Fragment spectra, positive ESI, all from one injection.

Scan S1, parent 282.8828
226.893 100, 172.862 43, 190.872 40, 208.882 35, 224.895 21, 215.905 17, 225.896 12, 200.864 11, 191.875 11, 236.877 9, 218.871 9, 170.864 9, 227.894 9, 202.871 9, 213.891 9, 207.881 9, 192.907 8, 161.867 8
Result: Ion formula probably C7H5BrClO3S+. A better scan would help confirm this. Confidence 0.75. RT 744 s.
Peak formulas, by exact mass: m/z 208.882 C5H3BrClS+ (C2H2O3 lost); m/z 224.895 C5H3BrClO3+ (C2H2S lost); m/z 226.893 C5H5BrClOS+ (C2O2 lost); m/z 236.877 C6H3BrClOS+ (CH2O2 lost)

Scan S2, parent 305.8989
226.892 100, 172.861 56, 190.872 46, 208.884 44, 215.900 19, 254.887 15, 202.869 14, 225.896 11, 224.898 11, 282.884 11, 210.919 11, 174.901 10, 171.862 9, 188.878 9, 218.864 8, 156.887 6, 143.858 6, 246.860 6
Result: Reads as inorganic or metal-containing ion. Confidence 0.80. RT 739 s.

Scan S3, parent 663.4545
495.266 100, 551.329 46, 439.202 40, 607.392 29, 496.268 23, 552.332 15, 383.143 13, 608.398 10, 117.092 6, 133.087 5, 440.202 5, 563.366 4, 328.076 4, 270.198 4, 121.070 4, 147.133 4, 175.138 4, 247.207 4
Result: Likely Tris(2,4-di-tert-butylphenyl)phosphate, CC(C)(C)c1ccc(OP(=O)(Oc2ccc(C(C)(C)C)cc2C(C)(C)C)Oc2ccc(C(C)(C)C)cc2C(C)(C)C)c(C(C)(C)C)c1 (C42H63O4P, [M+H]+). Likely class: Organic phosphoric acids and derivatives. Confidence 0.82. RT 669 s.
Chance of each structure for C42H63O4P [M+H]+: Tris(2,4-di-tert-butylphenyl)phosphate, CC(C)(C)c1ccc(OP(=O)(Oc2ccc(C(C)(C)C)cc2C(C)(C)C)Oc2ccc(C(C)(C)C)cc2C(C)(C)C)c(C(C)(C)C)c1 (82%); none of these (18%)
Peak formulas, by exact mass: m/z 439.202 C26H32O4P+; m/z 495.266 C30H40O4P+

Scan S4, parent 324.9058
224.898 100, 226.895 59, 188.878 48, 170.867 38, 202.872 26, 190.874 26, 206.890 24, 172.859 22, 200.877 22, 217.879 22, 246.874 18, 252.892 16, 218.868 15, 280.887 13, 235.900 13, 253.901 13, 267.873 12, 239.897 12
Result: Ion formula probably C6H6BrN4O3S2+. Confidence 0.52. RT 746 s.
Peak formulas, by exact mass: m/z 218.868 C4BrN2S2+; m/z 235.900 C5H3BrNO3S+ (CH3N3S lost); m/z 267.873 C5H3BrNO3S2+ (CH3N3 lost)

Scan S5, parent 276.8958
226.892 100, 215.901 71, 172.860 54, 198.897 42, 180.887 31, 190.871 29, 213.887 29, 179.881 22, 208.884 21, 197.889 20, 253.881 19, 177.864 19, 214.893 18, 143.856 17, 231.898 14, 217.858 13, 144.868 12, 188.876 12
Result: Reads as inorganic or metal-containing ion. Confidence 0.80. RT 742 s.

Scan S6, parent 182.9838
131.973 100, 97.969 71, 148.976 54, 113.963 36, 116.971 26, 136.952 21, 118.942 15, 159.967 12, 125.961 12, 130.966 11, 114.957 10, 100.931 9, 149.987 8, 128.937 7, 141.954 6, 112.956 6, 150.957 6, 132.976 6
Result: Reads as inorganic or metal-containing ion. Confidence 0.80. RT 746 s.

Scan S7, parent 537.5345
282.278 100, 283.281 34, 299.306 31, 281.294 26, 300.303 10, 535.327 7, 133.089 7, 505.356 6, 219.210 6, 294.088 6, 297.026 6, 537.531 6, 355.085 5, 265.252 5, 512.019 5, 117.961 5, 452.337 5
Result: Tentatively N-[2-(hexadecanoylamino)ethyl]hexadecanamide, CCCCCCCCCCCCCCCC(=O)NCCNC(=O)CCCCCCCCCCCCCCC or a related isomer (C34H68N2O2, [M+H]+). A better scan would help confirm this. Confidence 0.70. RT 673 s.
Chance of each structure for C34H68N2O2 [M+H]+: N-[2-(hexadecanoylamino)ethyl]hexadecanamide, CCCCCCCCCCCCCCCC(=O)NCCNC(=O)CCCCCCCCCCCCCCC (70%); none of these (30%)
Peak formulas, by exact mass: m/z 219.210 C16H27+; m/z 265.252 C18H33O+; m/z 281.294 C18H37N2+; m/z 282.278 C18H36NO+; m/z 299.306 C18H39N2O+; m/z 537.531 C34H69N2O2+ precursor

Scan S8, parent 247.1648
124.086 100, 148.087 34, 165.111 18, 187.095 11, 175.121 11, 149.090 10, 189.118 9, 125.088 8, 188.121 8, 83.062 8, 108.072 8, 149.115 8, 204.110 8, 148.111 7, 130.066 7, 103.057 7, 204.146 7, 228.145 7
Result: Ion formula probably C11H23N2O4+. RT 729 s.

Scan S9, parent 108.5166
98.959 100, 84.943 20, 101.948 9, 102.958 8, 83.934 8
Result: Reads as inorganic or metal-containing ion. Confidence 0.80. RT 732 s.

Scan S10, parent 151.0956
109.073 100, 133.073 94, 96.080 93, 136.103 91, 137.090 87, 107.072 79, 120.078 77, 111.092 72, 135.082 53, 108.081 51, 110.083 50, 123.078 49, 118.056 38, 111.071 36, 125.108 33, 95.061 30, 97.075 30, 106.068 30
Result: Ion formula probably C6H15O4+. A better scan would help confirm this. Some main peaks are unassigned, so the spectrum may be mixed. RT 729 s.

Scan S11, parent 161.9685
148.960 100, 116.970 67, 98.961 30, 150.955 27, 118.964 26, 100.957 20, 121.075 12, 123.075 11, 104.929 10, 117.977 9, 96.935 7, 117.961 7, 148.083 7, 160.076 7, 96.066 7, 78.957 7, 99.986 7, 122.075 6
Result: Reads as inorganic or metal-containing ion. Confidence 0.80. RT 732 s.

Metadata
Source: Homo sapiens
Acquired on: maXis
Sample metadata: material: breast milk; extract: methanol-water (4:1); clinical group: healthy; method: positive ESI, C18 RP-UPLC, maXis Impact, 10 uL injection
